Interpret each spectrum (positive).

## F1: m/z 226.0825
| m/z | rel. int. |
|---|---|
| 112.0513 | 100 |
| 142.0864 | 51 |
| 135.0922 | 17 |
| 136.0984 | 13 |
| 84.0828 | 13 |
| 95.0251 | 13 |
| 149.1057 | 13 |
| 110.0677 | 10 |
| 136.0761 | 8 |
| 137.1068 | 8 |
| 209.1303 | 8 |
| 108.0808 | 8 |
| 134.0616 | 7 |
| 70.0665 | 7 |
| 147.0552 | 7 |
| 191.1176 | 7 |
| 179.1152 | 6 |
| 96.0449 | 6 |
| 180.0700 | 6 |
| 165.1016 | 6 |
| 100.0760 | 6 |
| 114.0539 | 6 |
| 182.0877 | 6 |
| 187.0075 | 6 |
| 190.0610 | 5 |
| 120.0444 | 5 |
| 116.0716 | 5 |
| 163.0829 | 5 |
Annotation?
Small ions: 116.0716 C5H10NO2+, 70.0665 C4H8N+. Formula candidates: C9H12N3O4+ 0.48. Eluted at 0.4 min.

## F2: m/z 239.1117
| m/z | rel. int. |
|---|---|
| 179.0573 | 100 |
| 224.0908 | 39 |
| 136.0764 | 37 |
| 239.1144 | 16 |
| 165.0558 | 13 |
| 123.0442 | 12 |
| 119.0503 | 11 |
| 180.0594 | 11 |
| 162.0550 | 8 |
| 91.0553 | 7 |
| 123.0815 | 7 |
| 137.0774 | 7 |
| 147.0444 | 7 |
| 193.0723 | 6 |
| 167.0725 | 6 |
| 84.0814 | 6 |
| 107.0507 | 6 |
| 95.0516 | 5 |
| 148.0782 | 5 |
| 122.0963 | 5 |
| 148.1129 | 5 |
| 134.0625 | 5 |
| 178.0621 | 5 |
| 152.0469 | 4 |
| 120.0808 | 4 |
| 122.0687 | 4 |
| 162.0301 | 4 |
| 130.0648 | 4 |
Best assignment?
Likely formula C10H14N4O3 ([M+H]+, ion C10H15N4O3+). Estimated probability 0.77. Eluted at 0.5 min.
Peak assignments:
- 84.0814 = C5H10N+
- 91.0553 = C7H7+
- 107.0507 = C7H7O+
- 119.0503 = C8H7O+
- 120.0808 = C8H10N+
- 122.0963 = C8H12N+
- 123.0442 = C7H7O2+
- 123.0815 = C8H11O+
- 136.0764 = C8H10NO+
- 162.0550 = C9H8NO2+
- 178.0621 = C8H8N3O2+
- 179.0573 = C7H7N4O2+
- 193.0723 = C8H9N4O2+
- 239.1144 = precursor

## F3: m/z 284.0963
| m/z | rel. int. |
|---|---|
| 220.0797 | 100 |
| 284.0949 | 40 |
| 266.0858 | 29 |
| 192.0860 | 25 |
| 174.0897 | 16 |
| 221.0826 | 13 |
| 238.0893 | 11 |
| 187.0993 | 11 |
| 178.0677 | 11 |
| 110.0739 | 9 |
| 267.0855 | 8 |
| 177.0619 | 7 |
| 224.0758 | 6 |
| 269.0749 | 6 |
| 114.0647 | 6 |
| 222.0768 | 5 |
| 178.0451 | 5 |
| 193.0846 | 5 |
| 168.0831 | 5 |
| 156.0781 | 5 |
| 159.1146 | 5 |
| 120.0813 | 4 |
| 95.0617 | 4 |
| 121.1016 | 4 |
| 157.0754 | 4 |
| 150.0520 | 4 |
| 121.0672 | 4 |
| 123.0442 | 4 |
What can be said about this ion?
Likely formula C13H17NO4S ([M+H]+, ion C13H18NO4S+). Estimated probability 0.87. Eluted at 2.6 min.
Peak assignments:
- 120.0813 = C8H10N+
- 121.0672 = C5H13OS+
- 121.1016 = C9H13+
- 123.0442 = C7H7O2+
- 168.0831 = C9H14NS+
- 174.0897 = C11H12NO+
- 178.0677 = C10H12NS+
- 192.0860 = C11H14NS+
- 193.0846 = C11H13O3+
- 220.0797 = C12H14NOS+
- 222.0768 = C11H12NO4+
- 224.0758 = C11H14NO2S+
- 238.0893 = C12H16NO2S+
- 266.0858 = C13H16NO3S+
- 284.0949 = precursor

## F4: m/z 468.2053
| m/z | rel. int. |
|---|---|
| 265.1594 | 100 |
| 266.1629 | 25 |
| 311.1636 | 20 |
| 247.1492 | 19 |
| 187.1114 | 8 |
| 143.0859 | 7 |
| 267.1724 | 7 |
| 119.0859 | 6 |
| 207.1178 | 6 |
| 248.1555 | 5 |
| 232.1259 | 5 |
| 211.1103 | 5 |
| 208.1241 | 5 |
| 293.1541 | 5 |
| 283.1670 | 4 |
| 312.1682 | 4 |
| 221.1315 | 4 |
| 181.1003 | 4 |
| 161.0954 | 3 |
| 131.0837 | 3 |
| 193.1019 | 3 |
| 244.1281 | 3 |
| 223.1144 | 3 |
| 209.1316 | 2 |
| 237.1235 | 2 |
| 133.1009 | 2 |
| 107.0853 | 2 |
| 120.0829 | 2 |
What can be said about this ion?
Ion formula probably C23H34NO7S+. Estimated probability 0.88. Eluted at 2.7 min.
Peak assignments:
- 119.0859 = C9H11+
- 143.0859 = C11H11+
- 187.1114 = C13H15O+
- 207.1178 = C16H15+
- 211.1103 = C15H15O+
- 267.1724 = C19H23O+
- 283.1670 = C19H23O2+
- 311.1636 = C20H23O3+

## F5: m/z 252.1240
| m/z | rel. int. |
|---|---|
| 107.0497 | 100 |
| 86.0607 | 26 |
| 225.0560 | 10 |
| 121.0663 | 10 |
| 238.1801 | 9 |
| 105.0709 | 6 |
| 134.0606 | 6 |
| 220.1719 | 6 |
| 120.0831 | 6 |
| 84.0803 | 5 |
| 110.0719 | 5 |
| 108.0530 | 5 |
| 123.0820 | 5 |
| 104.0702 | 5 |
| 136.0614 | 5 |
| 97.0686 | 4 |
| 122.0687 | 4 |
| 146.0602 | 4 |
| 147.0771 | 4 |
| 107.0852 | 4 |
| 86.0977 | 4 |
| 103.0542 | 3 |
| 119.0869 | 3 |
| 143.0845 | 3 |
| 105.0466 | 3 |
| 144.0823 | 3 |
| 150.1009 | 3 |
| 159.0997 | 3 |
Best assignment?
Ion formula probably C13H18NO4+. Estimated probability 0.54. Eluted at 2.7 min.
Peak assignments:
- 84.0803 = C5H10N+
- 86.0607 = C4H8NO+
- 104.0702 = C4H10NO2+
- 105.0709 = C8H9+
- 107.0497 = C7H7O+
- 121.0663 = C8H9O+
- 123.0820 = C8H11O+
- 134.0606 = C8H8NO+
- 136.0614 = C4H10NO4+
- 146.0602 = C9H8NO+

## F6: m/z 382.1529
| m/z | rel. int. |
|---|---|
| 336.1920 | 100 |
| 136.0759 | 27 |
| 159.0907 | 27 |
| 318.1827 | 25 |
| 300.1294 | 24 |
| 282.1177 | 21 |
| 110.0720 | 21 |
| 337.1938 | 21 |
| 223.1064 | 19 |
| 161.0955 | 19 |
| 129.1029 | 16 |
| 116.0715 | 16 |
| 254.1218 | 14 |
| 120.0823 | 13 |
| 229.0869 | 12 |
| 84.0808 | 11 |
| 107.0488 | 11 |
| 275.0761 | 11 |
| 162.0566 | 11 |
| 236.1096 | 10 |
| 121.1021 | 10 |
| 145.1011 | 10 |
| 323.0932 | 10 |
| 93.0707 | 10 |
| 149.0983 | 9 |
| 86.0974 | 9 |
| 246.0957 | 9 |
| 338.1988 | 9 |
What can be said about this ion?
Small ions: 121.1021 C9H13+, 116.0715 C5H10NO2+, 93.0707 C7H9+, 86.0974 C5H12N+, 84.0808 C5H10N+. Eluted at 2.9 min.

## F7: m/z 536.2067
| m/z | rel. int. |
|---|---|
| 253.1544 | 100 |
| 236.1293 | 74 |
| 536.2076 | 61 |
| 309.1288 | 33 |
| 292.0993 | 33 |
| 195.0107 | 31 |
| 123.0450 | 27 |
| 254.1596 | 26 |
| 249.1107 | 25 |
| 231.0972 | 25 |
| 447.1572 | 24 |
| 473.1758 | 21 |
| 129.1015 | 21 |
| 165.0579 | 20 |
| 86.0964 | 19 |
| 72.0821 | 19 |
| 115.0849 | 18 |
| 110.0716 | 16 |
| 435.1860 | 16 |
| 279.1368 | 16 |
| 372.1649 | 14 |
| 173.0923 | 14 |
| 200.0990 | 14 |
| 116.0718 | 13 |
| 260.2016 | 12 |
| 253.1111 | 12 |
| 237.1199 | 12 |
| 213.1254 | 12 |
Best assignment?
Small ions: 116.0718 C5H10NO2+, 115.0849 C5H11N2O+, 86.0964 C5H12N+, 72.0821 C4H10N+. Eluted at 2.9 min.

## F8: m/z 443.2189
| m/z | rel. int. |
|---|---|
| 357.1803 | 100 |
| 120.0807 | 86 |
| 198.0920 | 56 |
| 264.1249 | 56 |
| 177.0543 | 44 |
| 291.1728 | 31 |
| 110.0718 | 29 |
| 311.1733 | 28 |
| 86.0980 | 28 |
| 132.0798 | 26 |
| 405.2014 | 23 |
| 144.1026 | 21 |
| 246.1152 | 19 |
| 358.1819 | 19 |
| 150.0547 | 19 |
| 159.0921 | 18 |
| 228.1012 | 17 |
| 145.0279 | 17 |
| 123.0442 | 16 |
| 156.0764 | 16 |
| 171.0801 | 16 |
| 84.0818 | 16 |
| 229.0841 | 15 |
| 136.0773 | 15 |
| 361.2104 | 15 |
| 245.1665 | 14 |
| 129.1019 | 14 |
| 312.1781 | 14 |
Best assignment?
Small ions: 86.0980 C5H12N+, 84.0818 C5H10N+. Formula candidates: C24H31N2O6+ 0.13. Eluted at 3.0 min.

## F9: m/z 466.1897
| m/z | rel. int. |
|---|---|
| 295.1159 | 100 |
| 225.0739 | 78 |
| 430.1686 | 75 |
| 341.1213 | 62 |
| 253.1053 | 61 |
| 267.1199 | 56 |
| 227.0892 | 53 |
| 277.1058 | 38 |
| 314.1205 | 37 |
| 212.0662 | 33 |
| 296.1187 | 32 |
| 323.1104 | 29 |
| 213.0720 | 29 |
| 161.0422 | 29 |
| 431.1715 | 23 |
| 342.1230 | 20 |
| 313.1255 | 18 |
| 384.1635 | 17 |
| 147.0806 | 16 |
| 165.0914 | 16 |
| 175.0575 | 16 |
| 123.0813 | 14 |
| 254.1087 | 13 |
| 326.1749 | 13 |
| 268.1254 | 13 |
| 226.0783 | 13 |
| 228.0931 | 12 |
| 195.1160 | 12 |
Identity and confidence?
Losses from the precursor: 2 H2O to 430.1686. Formula candidates: C23H32NO7S+ 0.08. Eluted at 3.1 min.

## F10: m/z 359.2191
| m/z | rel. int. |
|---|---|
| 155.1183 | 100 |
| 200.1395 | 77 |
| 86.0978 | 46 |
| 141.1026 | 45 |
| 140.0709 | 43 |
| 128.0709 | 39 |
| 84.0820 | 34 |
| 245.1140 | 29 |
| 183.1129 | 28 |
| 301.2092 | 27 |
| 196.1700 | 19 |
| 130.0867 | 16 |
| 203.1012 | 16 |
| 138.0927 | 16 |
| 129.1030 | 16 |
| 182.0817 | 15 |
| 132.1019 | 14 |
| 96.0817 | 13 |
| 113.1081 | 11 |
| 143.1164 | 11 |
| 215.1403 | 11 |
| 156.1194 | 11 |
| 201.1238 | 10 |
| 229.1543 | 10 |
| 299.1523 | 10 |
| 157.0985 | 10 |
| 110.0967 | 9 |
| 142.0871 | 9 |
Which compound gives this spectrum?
Small ions: 113.1081 C6H13N2+, 96.0817 C6H10N+, 86.0978 C5H12N+, 84.0820 C5H10N+. Formula candidates: C17H31N2O6+ 0.08. Eluted at 3.1 min.

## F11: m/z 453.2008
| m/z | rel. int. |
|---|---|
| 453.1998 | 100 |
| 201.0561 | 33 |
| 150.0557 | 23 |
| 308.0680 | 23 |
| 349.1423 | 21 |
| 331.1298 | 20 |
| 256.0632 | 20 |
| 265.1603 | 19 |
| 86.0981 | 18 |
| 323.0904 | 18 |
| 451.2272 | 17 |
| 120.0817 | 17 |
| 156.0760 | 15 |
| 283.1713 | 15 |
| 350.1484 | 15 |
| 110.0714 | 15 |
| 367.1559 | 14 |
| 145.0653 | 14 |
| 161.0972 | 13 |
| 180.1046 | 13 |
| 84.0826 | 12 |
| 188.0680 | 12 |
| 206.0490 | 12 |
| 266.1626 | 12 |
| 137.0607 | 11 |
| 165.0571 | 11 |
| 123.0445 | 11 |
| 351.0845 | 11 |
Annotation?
Likely formula C23H30N2O6 ([M+Na]+, ion C23H30N2NaO6+). Likely class: Phenols. Another ion of the same compound would help confirm this. Estimated probability 0.87. Eluted at 3.6 min.
Peak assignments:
- 84.0826 = C5H10N+
- 86.0981 = C5H12N+
- 120.0817 = C8H10N+
- 123.0445 = C7H7O2+
- 137.0607 = C8H9O2+
- 145.0653 = C10H9O+
- 150.0557 = C8H8NO2+
- 161.0972 = C11H13O+
- 188.0680 = C9H11NNaO2+
- 201.0561 = C12H9O3+
- 256.0632 = C14H10NO4+
- 265.1603 = C19H21O+
- 283.1713 = C19H23O2+
- 323.0904 = C17H16NaO5+
- 351.0845 = C18H16NaO6+
- 453.1998 = precursor

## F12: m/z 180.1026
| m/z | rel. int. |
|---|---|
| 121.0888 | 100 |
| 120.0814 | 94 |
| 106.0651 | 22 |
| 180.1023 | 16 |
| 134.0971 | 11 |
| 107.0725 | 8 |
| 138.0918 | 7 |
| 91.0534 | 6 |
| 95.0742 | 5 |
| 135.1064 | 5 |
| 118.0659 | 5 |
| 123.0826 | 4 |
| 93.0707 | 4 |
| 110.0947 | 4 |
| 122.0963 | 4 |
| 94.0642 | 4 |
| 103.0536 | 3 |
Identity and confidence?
Likely formula C10H13NO2 ([M+H]+, ion C10H14NO2+). Likely class: Pyridines and derivatives. A better scan would help confirm this. Estimated probability 0.71. Eluted at 3.7 min.
Peak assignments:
- 91.0534 = C7H7+
- 93.0707 = C7H9+
- 106.0651 = C7H8N+
- 110.0947 = C7H12N+
- 118.0659 = C8H8N+
- 120.0814 = C8H10N+
- 122.0963 = C8H12N+
- 134.0971 = C9H12N+
- 138.0918 = C8H12NO+
- 180.1023 = precursor

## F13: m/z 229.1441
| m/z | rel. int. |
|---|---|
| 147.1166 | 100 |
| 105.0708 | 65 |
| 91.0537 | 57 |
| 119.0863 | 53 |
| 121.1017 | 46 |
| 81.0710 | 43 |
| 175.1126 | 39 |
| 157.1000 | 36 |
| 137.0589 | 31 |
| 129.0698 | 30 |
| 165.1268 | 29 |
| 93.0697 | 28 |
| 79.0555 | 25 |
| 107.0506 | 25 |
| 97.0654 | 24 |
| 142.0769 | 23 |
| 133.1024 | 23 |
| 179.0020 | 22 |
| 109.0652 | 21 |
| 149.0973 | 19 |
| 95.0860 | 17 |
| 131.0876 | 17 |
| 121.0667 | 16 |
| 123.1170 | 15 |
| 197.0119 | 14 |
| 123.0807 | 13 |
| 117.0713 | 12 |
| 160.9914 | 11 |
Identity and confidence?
Likely formula C12H20O4 ([M+H]+, ion C12H21O4+). Estimated probability 0.88. Eluted at 3.8 min.
Peak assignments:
- 79.0555 = C6H7+
- 81.0710 = C6H9+
- 91.0537 = C7H7+
- 93.0697 = C7H9+
- 95.0860 = C7H11+
- 97.0654 = C6H9O+
- 105.0708 = C8H9+
- 107.0506 = C7H7O+
- 109.0652 = C7H9O+
- 117.0713 = C9H9+
- 119.0863 = C9H11+
- 121.0667 = C8H9O+
- 121.1017 = C9H13+
- 123.0807 = C8H11O+
- 123.1170 = C9H15+
- 129.0698 = C10H9+
- 131.0876 = C10H11+
- 133.1024 = C10H13+
- 147.1166 = C11H15+
- 149.0973 = C10H13O+
- 157.1000 = C12H13+
- 165.1268 = C11H17O+
- 175.1126 = C12H15O+

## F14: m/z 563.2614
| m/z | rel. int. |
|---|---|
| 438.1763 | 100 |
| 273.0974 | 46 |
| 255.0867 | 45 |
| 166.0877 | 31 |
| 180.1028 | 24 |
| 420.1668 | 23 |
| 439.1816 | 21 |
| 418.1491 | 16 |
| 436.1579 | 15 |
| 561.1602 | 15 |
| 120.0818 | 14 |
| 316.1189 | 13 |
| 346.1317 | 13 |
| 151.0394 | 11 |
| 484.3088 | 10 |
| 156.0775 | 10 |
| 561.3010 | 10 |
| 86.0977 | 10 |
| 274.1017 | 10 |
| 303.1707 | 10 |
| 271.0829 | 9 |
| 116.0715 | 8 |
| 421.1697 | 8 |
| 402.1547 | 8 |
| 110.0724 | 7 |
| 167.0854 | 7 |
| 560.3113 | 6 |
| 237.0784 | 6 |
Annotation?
Small ions: 116.0715 C5H10NO2+, 86.0977 C5H12N+. Eluted at 4.0 min.

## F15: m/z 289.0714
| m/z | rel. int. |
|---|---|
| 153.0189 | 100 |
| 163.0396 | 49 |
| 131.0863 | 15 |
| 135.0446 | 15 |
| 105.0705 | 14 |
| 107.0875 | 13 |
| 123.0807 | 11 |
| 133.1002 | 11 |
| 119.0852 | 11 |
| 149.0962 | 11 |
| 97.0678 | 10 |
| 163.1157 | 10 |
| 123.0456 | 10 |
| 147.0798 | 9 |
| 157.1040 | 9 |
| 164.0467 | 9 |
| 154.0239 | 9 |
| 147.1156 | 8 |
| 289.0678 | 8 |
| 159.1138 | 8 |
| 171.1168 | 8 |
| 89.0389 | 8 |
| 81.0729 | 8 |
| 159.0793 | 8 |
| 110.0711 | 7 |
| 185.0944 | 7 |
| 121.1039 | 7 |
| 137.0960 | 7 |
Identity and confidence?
Likely formula C15H12O6 ([M+H]+, ion C15H13O6+). Estimated probability 0.73. Eluted at 4.1 min.
Peak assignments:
- 89.0389 = C7H5+
- 105.0705 = C8H9+
- 123.0456 = C7H7O2+
- 135.0446 = C8H7O2+
- 153.0189 = C7H5O4+
- 159.0793 = C11H11O+
- 163.0396 = C9H7O3+
- 289.0678 = precursor

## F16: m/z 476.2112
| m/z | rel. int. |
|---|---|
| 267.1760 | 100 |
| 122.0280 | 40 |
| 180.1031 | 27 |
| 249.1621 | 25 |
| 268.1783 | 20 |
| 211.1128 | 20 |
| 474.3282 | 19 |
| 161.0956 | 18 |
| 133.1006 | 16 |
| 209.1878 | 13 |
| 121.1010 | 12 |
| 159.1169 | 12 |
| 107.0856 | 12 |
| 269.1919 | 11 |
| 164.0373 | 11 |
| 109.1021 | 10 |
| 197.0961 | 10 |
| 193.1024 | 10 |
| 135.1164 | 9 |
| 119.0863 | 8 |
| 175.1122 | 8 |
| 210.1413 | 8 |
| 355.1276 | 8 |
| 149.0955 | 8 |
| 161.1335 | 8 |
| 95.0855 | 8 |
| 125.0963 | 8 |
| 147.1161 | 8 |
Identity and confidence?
Small ions: 109.1021 C8H13+. Formula candidates: C25H34NO6S+ 0.13. Eluted at 4.4 min.

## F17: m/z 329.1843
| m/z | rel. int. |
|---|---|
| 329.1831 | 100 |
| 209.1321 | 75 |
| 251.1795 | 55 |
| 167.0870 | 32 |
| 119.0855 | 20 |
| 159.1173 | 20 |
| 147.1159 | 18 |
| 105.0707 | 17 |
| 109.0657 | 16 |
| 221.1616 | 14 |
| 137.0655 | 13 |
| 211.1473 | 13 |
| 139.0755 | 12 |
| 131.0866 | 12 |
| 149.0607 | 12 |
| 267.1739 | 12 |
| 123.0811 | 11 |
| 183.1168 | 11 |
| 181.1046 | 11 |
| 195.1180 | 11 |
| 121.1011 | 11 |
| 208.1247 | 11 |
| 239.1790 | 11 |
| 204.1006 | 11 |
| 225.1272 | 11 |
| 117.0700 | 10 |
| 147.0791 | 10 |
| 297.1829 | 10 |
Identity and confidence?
Formula candidates: C19H25N2O3+ 0.38. Eluted at 4.5 min.

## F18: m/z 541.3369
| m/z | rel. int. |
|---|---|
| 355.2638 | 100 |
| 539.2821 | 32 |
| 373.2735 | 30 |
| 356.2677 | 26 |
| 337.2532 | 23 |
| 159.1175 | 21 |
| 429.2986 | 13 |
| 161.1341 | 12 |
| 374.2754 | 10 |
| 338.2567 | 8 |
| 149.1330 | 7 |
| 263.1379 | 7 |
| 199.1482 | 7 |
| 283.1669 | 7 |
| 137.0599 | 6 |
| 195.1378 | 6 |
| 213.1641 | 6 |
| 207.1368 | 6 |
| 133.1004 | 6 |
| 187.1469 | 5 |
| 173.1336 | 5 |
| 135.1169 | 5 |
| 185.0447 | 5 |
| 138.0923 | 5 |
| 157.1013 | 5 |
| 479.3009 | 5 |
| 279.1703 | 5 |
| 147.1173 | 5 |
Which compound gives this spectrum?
Ion formula probably C29H49O9+. Much of the strong signal is not assigned to this ion. Eluted at 4.7 min.

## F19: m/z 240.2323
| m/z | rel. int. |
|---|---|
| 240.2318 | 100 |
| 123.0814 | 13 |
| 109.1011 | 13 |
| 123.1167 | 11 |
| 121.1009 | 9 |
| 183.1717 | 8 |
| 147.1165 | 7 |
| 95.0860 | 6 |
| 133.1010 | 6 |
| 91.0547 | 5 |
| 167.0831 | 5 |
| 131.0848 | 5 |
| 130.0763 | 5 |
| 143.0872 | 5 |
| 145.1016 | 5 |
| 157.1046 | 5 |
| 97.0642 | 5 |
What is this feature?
Ion formula probably C15H30NO+. Estimated probability 0.62. Eluted at 5.3 min.
Peak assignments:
- 91.0547 = C7H7+
- 95.0860 = C7H11+
- 97.0642 = C6H9O+
- 109.1011 = C8H13+
- 121.1009 = C9H13+
- 123.0814 = C8H11O+
- 123.1167 = C9H15+
- 240.2318 = precursor

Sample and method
Source: Mus musculus
Acquired on: maXis
Preparation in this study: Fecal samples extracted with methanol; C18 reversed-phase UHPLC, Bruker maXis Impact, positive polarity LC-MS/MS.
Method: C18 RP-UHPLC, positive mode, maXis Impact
Extract: methanol
Material: feces
Project: SEED Mouse Fecal
